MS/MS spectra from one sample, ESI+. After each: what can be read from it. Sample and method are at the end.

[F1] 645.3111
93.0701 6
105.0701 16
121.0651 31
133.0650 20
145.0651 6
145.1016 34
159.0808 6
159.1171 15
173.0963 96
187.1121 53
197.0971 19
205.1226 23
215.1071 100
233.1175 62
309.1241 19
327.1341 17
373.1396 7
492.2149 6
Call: Small ions: 159.1171 C12H15+, 145.1016 C11H13+, 121.0651 C8H9O+, 105.0701 C8H9+, 93.0701 C7H9+. Formula: undetermined. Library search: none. It comes off at 227 s.

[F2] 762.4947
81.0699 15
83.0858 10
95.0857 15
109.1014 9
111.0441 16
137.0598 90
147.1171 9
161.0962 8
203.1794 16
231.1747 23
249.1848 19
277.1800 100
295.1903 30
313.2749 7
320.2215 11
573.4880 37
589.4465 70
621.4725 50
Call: Small ions: 147.1171 C11H15+, 111.0441 C6H7O2+, 109.1014 C8H13+, 95.0857 C7H11+, 83.0858 C6H11+, 81.0699 C6H9+. Formula: undetermined. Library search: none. It comes off at 303 s.

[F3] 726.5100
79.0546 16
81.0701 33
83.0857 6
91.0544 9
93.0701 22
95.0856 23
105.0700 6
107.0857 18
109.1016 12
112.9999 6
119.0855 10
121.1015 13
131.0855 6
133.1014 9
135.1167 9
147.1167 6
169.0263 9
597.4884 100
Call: [M+NH4]+ of C40H69O8P; a weak lead is CCC=CCC=CCC=CCCCCCCCC(=O)OC(COC(=O)CCCCCCCC=CCC=CCCCCC)COP(=O)(O)OC or something close to it. Class: Glycerophospholipids. Estimated probability 0.66. It comes off at 302 s.
Peak assignments: 169.0263 = C4H10O5P+; 147.1167 = C11H15+; 135.1167 = C10H15+; 133.1014 = C10H13+; 131.0855 = C10H11+; 121.1015 = C9H13+; 119.0855 = C9H11+; 112.9999 = CH6O4P+; 109.1016 = C8H13+; 107.0857 = C8H11+; 105.0700 = C8H9+; 95.0856 = C7H11+; 93.0701 = C7H9+; 91.0544 = C7H7+; 83.0857 = C6H11+; 81.0701 = C6H9+; 79.0546 = C6H7+
Ranked candidates for C40H69O8P [M+NH4]+: CCC=CCC=CCC=CCCCCCCCC(=O)OC(COC(=O)CCCCCCCC=CCC=CCCCCC)COP(=O)(O)OC, p=0.66; CCC=CCC=CCC=CCCCCCCCCCC(=O)OC(COC(=O)CCCCCCCC=CCC=CCCC)COP(=O)(O)OC, p=0.04; none of these, p=0.30

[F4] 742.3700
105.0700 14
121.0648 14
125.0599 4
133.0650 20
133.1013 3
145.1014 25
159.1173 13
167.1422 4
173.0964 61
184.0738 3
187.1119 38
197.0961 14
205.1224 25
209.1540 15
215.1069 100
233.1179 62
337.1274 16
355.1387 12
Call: Likely formula C36H52O15 ([M+NH4]+, ion C36H56NO15+). Estimated probability 0.76. It comes off at 226 s.
Peak assignments: 355.1387 = C17H23O8+; 337.1274 = C17H21O7+; 233.1179 = C14H17O3+; 215.1069 = C14H15O2+; 209.1540 = C13H21O2+; 205.1224 = C13H17O2+; 197.0961 = C14H13O+; 187.1119 = C13H15O+; 173.0964 = C12H13O+; 159.1173 = C12H15+; 145.1014 = C11H13+; 133.0650 = C9H9O+; 121.0648 = C8H9O+; 105.0700 = C8H9+

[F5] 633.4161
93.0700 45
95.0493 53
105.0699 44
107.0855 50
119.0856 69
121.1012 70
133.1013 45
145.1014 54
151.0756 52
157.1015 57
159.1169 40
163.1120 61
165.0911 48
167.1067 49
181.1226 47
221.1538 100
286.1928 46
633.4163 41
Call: Tentative composition C40H57O6+. Estimated probability 0.64. It comes off at 302 s.
Peak assignments: 633.4163 = C40H57O6+ precursor; 286.1928 = C19H26O2+•; 221.1538 = C14H21O2+; 181.1226 = C11H17O2+; 167.1067 = C10H15O2+; 165.0911 = C10H13O2+; 163.1120 = C11H15O+; 159.1169 = C12H15+; 157.1015 = C12H13+; 151.0756 = C9H11O2+; 145.1014 = C11H13+; 133.1013 = C10H13+; 121.1012 = C9H13+; 119.0856 = C9H11+; 107.0855 = C8H11+; 105.0699 = C8H9+; 95.0493 = C6H7O+; 93.0700 = C7H9+

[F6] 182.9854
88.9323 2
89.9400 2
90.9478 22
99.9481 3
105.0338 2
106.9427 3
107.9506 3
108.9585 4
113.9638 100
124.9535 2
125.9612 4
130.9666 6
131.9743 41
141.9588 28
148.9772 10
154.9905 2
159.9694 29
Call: Likely inorganic or metal-containing ion. Estimated probability 0.80. It comes off at 283 s.

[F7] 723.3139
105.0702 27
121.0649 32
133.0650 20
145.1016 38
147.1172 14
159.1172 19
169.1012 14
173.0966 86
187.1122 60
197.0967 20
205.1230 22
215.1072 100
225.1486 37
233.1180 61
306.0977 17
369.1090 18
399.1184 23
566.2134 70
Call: Small ions: 169.1012 C13H13+, 159.1172 C12H15+, 147.1172 C11H15+, 145.1016 C11H13+, 121.0649 C8H9O+, 105.0702 C8H9+. Candidate ion formulas, none certain: C38H47N2O12+, score 0.18. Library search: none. It comes off at 215 s.

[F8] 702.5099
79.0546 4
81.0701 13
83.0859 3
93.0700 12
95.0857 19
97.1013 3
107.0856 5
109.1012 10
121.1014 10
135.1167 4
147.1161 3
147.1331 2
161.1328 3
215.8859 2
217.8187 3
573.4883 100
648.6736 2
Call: [M+NH4]+ of C38H69O8P; a weak lead is CCC=CCC=CCC=CCCCCCCCC(=O)OC(COC(=O)CCCCCCCCCCCCCCC)COP(=O)(O)OC or something close to it. Class: Glycerophospholipids. Estimated probability 0.60. It comes off at 287 s.
Peak assignments: 573.4883 = C37H65O4+ loss of CH8NO4P; 121.1014 = C9H13+; 109.1012 = C8H13+; 107.0856 = C8H11+; 95.0857 = C7H11+; 93.0700 = C7H9+; 81.0701 = C6H9+; 79.0546 = C6H7+
Ranked candidates for C38H69O8P [M+NH4]+: CCC=CCC=CCC=CCCCCCCCC(=O)OC(COC(=O)CCCCCCCCCCCCCCC)COP(=O)(O)OC, p=0.60; CCC=CCC=CCC=CCCCCCCCC(=O)OCC(COP(=O)(O)OC)OC(=O)CCCCCCCCCCCCCCC (in silico), p=0.04; none of these, p=0.36

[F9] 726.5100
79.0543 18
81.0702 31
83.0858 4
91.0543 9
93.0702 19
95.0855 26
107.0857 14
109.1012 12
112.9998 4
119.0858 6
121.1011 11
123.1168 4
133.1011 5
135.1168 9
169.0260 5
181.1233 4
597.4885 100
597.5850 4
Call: [M+NH4]+ of C40H69O8P; a weak lead is CCC=CCC=CCC=CCCCCCCCC(=O)OC(COC(=O)CCCCCCCC=CCC=CCCCCC)COP(=O)(O)OC or something close to it. Class: Glycerophospholipids. Estimated probability 0.65. It comes off at 295 s.
Peak assignments: 169.0260 = C4H10O5P+; 135.1168 = C10H15+; 133.1011 = C10H13+; 121.1011 = C9H13+; 119.0858 = C9H11+; 112.9998 = CH6O4P+; 109.1012 = C8H13+; 107.0857 = C8H11+; 95.0855 = C7H11+; 93.0702 = C7H9+; 91.0543 = C7H7+; 83.0858 = C6H11+; 81.0702 = C6H9+; 79.0543 = C6H7+
Ranked candidates for C40H69O8P [M+NH4]+: CCC=CCC=CCC=CCCCCCCCC(=O)OC(COC(=O)CCCCCCCC=CCC=CCCCCC)COP(=O)(O)OC, p=0.65; CCC=CCC=CCC=CCCCCCCCCCC(=O)OC(COC(=O)CCCCCCCC=CCC=CCCC)COP(=O)(O)OC, p=0.04; none of these, p=0.31

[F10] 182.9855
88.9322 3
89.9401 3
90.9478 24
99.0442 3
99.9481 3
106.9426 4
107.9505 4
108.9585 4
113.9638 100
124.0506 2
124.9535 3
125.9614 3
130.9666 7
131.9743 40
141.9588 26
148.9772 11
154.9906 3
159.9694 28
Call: Likely inorganic or metal-containing ion. Estimated probability 0.80. It comes off at 267 s.

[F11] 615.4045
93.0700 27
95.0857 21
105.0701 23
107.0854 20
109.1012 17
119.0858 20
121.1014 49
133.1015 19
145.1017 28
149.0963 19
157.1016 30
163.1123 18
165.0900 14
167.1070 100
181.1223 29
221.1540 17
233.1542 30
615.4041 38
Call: Tentative composition C40H55O5+. Estimated probability 0.68. It comes off at 291 s.
Peak assignments: 615.4041 = C40H55O5+ precursor; 233.1542 = C15H21O2+; 221.1540 = C14H21O2+; 181.1223 = C11H17O2+; 167.1070 = C10H15O2+; 163.1123 = C11H15O+; 157.1016 = C12H13+; 149.0963 = C10H13O+; 145.1017 = C11H13+; 133.1015 = C10H13+; 121.1014 = C9H13+; 119.0858 = C9H11+; 109.1012 = C8H13+; 107.0854 = C8H11+; 105.0701 = C8H9+; 95.0857 = C7H11+; 93.0700 = C7H9+

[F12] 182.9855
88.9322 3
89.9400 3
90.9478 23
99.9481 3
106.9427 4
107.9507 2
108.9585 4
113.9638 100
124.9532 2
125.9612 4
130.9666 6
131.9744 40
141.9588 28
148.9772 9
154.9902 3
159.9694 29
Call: Likely inorganic or metal-containing ion. Estimated probability 0.80. It comes off at 278 s.

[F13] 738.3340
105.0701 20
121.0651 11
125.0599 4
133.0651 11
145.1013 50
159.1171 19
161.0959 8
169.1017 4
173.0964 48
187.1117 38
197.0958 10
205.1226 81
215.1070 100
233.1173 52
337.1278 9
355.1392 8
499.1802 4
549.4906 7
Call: Candidate ion formulas, none certain: C36H52NO15+, score 0.51. Top candidate: [M+NH4]+ of C36H48O15. Under C36H52NO15+: assigned ions: 499.1802 C23H31O12+, 355.1392 C17H23O8+, 337.1278 C17H21O7+, 233.1173 C14H17O3+, 215.1070 C14H15O2+, 205.1226 C13H17O2+, 197.0958 C14H13O+, 187.1117 C13H15O+, 173.0964 C12H13O+, 169.1017 C13H13+, 161.0959 C11H13O+, 159.1171 C12H15+, 145.1013 C11H13+, 133.0651 C9H9O+, 125.0599 C7H9O2+, 121.0651 C8H9O+, 105.0701 C8H9+. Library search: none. It comes off at 232 s.

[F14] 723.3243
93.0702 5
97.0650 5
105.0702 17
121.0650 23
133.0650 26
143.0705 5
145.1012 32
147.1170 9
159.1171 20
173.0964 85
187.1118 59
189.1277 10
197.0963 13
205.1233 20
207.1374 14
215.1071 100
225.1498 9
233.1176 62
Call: Candidate ion formulas, none certain: C36H51O15+, score 0.70. Top candidate: [M+H]+ of C36H50O15. Under C36H51O15+: main product ions: 233.1176 C14H17O3+, 215.1071 C14H15O2+, 207.1374 C13H19O2+, 205.1233 C13H17O2+, 197.0963 C14H13O+, 189.1277 C13H17O+, 187.1118 C13H15O+, 173.0964 C12H13O+, 159.1171 C12H15+, 147.1170 C11H15+, 145.1012 C11H13+, 143.0705 C7H11O3+, 133.0650 C9H9O+, 121.0650 C8H9O+, 105.0702 C8H9+, 97.0650 C6H9O+, 93.0702 C7H9+. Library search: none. It comes off at 219 s.

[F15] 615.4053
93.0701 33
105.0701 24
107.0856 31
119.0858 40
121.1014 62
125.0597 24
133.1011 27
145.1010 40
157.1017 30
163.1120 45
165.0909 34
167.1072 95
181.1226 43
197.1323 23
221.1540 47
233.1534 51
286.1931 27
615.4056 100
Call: Tentative composition C40H55O5+. Estimated probability 0.68. It comes off at 297 s.
Peak assignments: 615.4056 = C40H55O5+ precursor; 286.1931 = C19H26O2+•; 233.1534 = C15H21O2+; 221.1540 = C14H21O2+; 197.1323 = C15H17+; 181.1226 = C11H17O2+; 167.1072 = C10H15O2+; 165.0909 = C10H13O2+; 163.1120 = C11H15O+; 157.1017 = C12H13+; 145.1010 = C11H13+; 133.1011 = C10H13+; 125.0597 = C7H9O2+; 121.1014 = C9H13+; 119.0858 = C9H11+; 107.0856 = C8H11+; 105.0701 = C8H9+; 93.0701 = C7H9+

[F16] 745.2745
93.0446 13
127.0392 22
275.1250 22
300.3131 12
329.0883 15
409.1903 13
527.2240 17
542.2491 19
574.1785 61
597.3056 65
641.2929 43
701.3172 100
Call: Small ions: 127.0392 C6H7O3+, 93.0446 C5H5N2+. Formula: undetermined. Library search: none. It comes off at 217 s.

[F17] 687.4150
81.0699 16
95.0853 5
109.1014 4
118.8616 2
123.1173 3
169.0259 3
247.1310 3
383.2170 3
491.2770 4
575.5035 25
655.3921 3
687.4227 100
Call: Small ions: 123.1173 C9H15+, 109.1014 C8H13+, 95.0853 C7H11+, 81.0699 C6H9+. Formula: undetermined. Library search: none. It comes off at 304 s.

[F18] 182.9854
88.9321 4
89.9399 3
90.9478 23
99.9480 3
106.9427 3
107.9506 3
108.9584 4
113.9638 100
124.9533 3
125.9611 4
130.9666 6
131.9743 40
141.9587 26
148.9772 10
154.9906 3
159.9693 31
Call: Probably not a sample metabolite as such: iron adduct ion, FeC5H7N2O2+. Estimated probability 0.91. It comes off at 296 s.

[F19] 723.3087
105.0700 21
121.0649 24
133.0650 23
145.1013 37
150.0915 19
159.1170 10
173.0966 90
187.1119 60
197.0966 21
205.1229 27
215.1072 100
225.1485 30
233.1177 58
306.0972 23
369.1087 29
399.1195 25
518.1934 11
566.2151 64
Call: Small ions: 159.1170 C12H15+, 150.0915 C9H12NO+, 145.1013 C11H13+, 121.0649 C8H9O+, 105.0700 C8H9+. Candidate ion formulas, none certain: C33H47N4O14+, score 0.11. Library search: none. It comes off at 216 s.

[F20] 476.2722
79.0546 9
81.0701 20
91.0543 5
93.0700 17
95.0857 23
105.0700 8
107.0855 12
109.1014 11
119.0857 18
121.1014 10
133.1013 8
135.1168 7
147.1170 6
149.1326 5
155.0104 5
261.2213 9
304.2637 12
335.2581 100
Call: Small ions: 147.1170 C11H15+, 135.1168 C10H15+, 133.1013 C10H13+, 121.1014 C9H13+, 119.0857 C9H11+, 109.1014 C8H13+, 107.0855 C8H11+, 105.0700 C8H9+, 95.0857 C7H11+, 93.0700 C7H9+, 81.0701 C6H9+, 79.0546 C6H7+. Formula: undetermined. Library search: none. It comes off at 291 s.

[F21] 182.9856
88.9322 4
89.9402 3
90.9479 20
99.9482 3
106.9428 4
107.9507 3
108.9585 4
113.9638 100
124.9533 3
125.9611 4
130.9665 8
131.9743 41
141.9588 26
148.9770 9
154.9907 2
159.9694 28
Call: Likely inorganic or metal-containing ion. Estimated probability 0.80. It comes off at 273 s.

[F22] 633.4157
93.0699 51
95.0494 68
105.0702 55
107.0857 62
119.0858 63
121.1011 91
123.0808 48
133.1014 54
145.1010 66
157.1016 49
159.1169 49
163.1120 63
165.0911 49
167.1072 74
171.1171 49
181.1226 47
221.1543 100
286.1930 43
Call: Tentative composition C40H57O6+. Estimated probability 0.64. It comes off at 296 s.
Peak assignments: 286.1930 = C19H26O2+•; 221.1543 = C14H21O2+; 181.1226 = C11H17O2+; 171.1171 = C13H15+; 167.1072 = C10H15O2+; 165.0911 = C10H13O2+; 163.1120 = C11H15O+; 159.1169 = C12H15+; 157.1016 = C12H13+; 145.1010 = C11H13+; 133.1014 = C10H13+; 123.0808 = C8H11O+; 121.1011 = C9H13+; 119.0858 = C9H11+; 107.0857 = C8H11+; 105.0702 = C8H9+; 95.0494 = C6H7O+; 93.0699 = C7H9+

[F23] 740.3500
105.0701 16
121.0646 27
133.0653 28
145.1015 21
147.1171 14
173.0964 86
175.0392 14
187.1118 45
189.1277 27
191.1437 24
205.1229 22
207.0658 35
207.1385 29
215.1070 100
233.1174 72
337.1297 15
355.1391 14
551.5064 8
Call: Tentative composition C36H54NO15+. Estimated probability 0.64. It comes off at 219 s.
Peak assignments: 355.1391 = C17H23O8+; 337.1297 = C17H21O7+; 233.1174 = C14H17O3+; 215.1070 = C14H15O2+; 207.1385 = C13H19O2+; 207.0658 = C11H11O4+; 205.1229 = C13H17O2+; 191.1437 = C13H19O+; 189.1277 = C13H17O+; 187.1118 = C13H15O+; 175.0392 = C10H7O3+; 173.0964 = C12H13O+; 147.1171 = C11H15+; 145.1015 = C11H13+; 133.0653 = C9H9O+; 121.0646 = C8H9O+; 105.0701 = C8H9+

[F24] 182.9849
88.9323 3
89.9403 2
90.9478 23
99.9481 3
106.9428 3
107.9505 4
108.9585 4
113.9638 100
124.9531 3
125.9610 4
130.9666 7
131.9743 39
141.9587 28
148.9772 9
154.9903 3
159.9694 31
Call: Likely inorganic or metal-containing ion. Estimated probability 0.80. It comes off at 288 s.

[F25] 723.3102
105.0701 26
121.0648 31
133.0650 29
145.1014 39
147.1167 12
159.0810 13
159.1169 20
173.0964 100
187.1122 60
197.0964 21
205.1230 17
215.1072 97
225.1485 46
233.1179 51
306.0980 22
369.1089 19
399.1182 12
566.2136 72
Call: Small ions: 159.1169 C12H15+, 147.1167 C11H15+, 145.1014 C11H13+, 121.0648 C8H9O+, 105.0701 C8H9+. Formula: undetermined. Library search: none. It comes off at 215 s.

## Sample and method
Organism or sample type: Cucumis melo (melon)
Acquired on: Q Exactive
Study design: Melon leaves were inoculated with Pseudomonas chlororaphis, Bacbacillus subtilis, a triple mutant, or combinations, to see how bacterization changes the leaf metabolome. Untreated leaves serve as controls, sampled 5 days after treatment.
Sample: material: leaves; treatment: Bacillus subtilis 3610 alone; time: 5 days
Dataset: bacterized leaves
Keywords: Leaves changes after bacterization
